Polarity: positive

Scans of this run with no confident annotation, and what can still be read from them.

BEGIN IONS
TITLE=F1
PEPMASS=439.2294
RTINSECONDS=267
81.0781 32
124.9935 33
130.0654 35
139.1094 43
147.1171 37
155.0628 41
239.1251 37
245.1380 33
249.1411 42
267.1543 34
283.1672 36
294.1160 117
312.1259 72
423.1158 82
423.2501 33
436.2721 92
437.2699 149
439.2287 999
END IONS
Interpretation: Fragments with one fitting formula: 147.1171 C11H15+, 130.0654 C9H8N+. Possible markers: 130.0654 (indole methylene). Formula: undetermined. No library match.

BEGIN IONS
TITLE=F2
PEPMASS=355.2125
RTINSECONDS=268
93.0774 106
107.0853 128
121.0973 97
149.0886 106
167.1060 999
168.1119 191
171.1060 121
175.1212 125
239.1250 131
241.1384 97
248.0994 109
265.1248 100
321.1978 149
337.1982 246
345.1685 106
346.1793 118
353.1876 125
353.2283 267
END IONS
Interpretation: Ion formula probably C19H31O6+. A better scan would help confirm this.

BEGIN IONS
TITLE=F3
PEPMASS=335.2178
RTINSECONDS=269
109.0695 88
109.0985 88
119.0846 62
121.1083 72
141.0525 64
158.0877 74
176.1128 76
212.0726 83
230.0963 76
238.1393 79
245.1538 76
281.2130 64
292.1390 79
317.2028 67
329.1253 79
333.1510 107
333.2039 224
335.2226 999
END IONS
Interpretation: Fragments with one fitting formula: 119.0846 C9H11+. Formula: undetermined. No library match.

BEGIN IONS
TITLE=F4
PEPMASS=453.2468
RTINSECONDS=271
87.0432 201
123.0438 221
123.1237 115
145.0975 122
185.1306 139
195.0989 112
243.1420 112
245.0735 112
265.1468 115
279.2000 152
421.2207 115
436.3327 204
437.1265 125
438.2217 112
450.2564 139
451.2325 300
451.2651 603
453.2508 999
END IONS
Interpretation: Losses from the precursor: CH4O to 421.2207. Fragments with one fitting formula: 123.0438 C7H7O2+, 87.0432 C4H7O2+. Formula: undetermined. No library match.

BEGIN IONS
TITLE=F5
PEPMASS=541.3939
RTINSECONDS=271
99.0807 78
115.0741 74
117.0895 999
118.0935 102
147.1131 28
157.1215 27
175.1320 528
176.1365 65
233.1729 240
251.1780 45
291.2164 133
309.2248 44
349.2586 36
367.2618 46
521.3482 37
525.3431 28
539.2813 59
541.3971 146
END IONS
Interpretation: Composition C27H57O10+; not identified further. A better scan would help confirm this.

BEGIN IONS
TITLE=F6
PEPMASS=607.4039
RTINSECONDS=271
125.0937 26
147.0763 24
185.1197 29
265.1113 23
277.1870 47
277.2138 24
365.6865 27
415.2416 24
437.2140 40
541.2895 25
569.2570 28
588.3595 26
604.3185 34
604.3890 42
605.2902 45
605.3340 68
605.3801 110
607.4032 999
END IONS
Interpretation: Ion formula probably C29H60NaO11+. This ion alone may not settle the call.

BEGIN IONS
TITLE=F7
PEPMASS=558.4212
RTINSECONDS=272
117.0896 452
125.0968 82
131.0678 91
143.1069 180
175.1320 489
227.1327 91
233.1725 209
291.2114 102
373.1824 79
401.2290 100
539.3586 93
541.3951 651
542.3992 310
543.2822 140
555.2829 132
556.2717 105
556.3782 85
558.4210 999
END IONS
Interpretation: Ion formula probably C27H60NO10+.

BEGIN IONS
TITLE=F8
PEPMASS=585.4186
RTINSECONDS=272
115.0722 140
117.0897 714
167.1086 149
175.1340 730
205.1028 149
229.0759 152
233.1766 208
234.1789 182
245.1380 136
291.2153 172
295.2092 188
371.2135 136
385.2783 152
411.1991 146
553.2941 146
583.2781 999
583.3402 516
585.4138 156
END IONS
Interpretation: Ion formula probably C29H61O11+. A better scan would help confirm this. Some main peaks are unassigned, so the spectrum may be mixed.

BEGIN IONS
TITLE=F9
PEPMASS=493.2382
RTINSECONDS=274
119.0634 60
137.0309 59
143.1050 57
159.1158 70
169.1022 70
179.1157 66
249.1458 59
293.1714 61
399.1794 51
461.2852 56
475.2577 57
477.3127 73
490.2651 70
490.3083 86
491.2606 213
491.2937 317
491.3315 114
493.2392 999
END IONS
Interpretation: Ion formula probably C24H38NaO9+. This ion alone may not settle the call.

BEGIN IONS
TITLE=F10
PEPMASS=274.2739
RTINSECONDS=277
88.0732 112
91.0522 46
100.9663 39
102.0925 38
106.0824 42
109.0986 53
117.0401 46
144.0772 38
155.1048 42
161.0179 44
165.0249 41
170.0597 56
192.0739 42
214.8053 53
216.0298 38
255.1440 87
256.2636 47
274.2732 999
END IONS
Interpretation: Ion formula probably C16H36NO2+.

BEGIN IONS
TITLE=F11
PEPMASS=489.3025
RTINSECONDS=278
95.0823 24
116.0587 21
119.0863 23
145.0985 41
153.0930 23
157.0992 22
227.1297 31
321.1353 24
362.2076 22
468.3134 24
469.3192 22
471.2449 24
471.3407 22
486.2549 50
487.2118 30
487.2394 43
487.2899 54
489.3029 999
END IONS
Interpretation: Ion formula probably C23H46NaO9+. This ion alone may not settle the call.

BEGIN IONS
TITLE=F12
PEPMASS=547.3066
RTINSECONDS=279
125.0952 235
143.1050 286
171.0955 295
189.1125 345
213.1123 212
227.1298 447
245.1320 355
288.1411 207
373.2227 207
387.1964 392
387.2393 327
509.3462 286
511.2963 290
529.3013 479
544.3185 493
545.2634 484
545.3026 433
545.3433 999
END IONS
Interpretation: Ion formula probably C26H47N2O8S+. This spectrum alone may not be enough to confirm it.

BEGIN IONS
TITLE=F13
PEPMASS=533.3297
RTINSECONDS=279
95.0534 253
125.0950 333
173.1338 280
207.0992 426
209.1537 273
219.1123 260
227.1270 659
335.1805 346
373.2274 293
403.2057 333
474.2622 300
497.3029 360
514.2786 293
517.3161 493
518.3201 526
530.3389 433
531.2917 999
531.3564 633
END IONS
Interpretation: Ion formula probably C27H49O10+. A better scan would help confirm this.

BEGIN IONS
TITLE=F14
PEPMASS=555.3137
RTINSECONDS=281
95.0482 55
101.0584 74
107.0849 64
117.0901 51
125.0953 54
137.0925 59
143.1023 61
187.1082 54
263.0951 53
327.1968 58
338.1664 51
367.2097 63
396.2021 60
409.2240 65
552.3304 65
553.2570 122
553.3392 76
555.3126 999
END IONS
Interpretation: Ion formula probably C27H48NaO10+. This ion alone may not settle the call.

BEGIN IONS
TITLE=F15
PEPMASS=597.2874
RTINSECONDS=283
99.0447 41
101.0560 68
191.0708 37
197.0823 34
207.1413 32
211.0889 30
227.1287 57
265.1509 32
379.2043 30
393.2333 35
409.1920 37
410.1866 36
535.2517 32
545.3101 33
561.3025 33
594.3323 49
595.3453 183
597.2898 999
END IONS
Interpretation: Ion formula probably C28H46NaO12+. A better scan would help confirm this.

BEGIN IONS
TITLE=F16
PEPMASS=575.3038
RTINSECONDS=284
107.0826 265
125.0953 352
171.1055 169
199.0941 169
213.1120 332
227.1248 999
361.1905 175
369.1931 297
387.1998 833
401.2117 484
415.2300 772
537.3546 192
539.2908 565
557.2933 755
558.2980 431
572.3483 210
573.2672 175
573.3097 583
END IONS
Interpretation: Ion formula probably C28H47O12+. A better scan would help confirm this.

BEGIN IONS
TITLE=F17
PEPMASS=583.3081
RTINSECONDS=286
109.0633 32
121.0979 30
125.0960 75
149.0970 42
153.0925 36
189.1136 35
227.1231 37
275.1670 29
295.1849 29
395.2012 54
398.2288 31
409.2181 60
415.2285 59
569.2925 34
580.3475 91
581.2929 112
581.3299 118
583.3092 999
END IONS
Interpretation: Composition C28H48NaO11+; not identified further. This ion alone may not settle the call.

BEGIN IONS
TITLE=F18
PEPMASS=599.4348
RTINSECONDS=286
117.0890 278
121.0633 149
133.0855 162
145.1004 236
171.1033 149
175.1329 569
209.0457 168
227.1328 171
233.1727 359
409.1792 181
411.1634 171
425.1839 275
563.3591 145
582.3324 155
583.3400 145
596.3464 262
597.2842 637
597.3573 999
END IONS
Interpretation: Composition C30H63O11+; not identified further. A better scan would help confirm this. Some main peaks are unassigned, so the spectrum may be mixed.

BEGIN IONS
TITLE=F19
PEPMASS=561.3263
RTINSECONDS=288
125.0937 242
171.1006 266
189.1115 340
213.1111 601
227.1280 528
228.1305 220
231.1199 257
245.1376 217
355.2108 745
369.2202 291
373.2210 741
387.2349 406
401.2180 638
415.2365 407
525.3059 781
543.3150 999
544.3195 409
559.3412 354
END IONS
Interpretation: Ion formula probably C28H49O11+.
Fragment ions: 543.3150 = C28H47O10+ (H2O lost); 525.3059 = C28H45O9+ (2 H2O lost); 401.2180 = C20H33O8+; 373.2210 = C19H33O7+; 355.2108 = C19H31O6+; 245.1376 = C12H21O5+; 227.1280 = C12H19O4+; 213.1111 = C11H17O4+; 189.1115 = C9H17O4+; 171.1006 = C9H15O3+

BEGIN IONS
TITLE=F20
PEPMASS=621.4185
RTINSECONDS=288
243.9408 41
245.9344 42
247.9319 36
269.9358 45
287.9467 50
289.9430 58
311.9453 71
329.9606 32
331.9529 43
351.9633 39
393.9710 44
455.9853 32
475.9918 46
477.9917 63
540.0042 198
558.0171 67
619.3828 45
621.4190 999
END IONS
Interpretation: Composition C30H62NaO11+; not identified further. This ion alone may not settle the call.

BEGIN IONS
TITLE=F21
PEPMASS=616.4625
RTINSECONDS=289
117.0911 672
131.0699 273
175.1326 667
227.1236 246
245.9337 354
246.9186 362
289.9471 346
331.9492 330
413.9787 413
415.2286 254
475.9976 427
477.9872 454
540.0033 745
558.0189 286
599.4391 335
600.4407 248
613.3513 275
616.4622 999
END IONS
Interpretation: Composition C30H66NO11+; not identified further. A better scan would help confirm this. Some main peaks are unassigned, so the spectrum may be mixed.

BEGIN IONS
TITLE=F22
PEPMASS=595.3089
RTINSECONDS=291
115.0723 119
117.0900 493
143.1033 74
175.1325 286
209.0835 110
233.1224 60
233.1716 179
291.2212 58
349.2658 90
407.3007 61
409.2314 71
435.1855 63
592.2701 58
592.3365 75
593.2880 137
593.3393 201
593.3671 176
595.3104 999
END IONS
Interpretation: Ion formula probably C29H48NaO11+. This ion alone may not settle the call.

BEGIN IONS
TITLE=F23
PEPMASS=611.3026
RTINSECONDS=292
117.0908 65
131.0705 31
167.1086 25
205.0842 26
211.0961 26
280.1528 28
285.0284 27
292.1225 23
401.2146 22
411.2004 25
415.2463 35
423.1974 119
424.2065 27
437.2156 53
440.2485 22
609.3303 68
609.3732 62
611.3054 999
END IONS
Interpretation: Ion formula probably C29H48NaO12+.
Fragment ions: 611.3054 = C29H48NaO12+ (precursor); 423.1974 = C20H32NaO8+; 415.2463 = C23H36NaO5+; 411.2004 = C21H31O8+; 211.0961 = C11H15O4+; 131.0705 = C6H11O3+; 117.0908 = C6H13O2+

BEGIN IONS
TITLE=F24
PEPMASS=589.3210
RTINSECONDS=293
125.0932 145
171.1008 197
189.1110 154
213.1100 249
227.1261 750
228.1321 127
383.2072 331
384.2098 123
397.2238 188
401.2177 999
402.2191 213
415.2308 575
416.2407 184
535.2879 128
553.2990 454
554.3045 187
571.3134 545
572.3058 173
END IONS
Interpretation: Ion formula probably C29H49O12+.
Fragment ions: 553.2990 = C29H45O10+ (2 H2O lost); 535.2879 = C29H43O9+ (3 H2O lost); 416.2407 = C21H36O8+•; 415.2308 = C21H35O8+; 401.2177 = C20H33O8+; 383.2072 = C20H31O7+; 189.1110 = C9H17O4+; 171.1008 = C9H15O3+

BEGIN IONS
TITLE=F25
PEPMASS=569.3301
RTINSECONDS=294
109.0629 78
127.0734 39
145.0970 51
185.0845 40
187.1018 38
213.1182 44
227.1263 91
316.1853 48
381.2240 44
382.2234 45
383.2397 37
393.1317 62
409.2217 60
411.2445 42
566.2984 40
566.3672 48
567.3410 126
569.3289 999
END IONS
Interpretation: Ion formula probably C30H49O10+. A better scan would help confirm this.
